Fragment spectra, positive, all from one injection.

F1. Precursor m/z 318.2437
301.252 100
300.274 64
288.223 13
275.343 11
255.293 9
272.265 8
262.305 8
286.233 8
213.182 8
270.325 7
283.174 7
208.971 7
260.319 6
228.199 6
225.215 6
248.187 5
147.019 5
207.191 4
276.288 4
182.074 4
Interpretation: Best ion formula, uncertain: C18H33NNaO2+. This ion alone may not settle the call. RT = 451 s

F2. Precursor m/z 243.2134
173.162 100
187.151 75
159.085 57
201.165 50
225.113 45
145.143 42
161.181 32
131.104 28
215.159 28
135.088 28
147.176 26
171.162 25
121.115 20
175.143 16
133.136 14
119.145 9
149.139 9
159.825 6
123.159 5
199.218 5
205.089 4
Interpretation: Precursor loses C3H6 to 201.165, C4H8 to 187.151. RT = 459 s

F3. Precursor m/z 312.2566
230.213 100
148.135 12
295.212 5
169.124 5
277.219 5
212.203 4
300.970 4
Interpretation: Best ion formula, uncertain: C18H34NO3+. RT = 476 s

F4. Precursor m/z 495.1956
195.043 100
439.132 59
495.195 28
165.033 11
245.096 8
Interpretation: Precursor loses C4H8 to 439.132. Ranked ion formulas (unconfirmed): C26H33NaO6P+, score 0.13. RT = 478 s

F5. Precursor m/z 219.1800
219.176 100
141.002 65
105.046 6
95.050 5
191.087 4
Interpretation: Not annotated. RT = 483 s

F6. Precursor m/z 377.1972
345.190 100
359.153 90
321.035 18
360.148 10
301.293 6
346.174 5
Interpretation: Best ion formula, uncertain: C19H30NaO6+. This scan alone may not settle the call. Some main peaks are unassigned, so the spectrum may be mixed. RT = 495 s

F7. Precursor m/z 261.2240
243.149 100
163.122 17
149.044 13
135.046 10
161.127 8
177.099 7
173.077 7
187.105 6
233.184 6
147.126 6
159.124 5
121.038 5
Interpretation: Best ion formula, uncertain: C18H29O+. This scan alone may not settle the call. Some main peaks are unassigned, so the spectrum may be mixed. RT = 506 s

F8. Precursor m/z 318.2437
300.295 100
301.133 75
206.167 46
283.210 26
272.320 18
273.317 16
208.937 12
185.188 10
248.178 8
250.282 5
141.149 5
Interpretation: Ion formula C18H33NNaO2+; adduct and structure open. This ion alone may not settle the call. RT = 516 s

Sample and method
Sample origin: Mus musculus
Instrument: LTQ Orbitrap Velos
Preparation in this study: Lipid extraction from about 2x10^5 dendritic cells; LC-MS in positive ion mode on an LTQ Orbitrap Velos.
Sample metadata: method: lipidomics, positive mode, LTQ Orbitrap Velos; treatment: West Nile virus wild type (WNV-NY); material: dendritic cells; time: 24 h
Project: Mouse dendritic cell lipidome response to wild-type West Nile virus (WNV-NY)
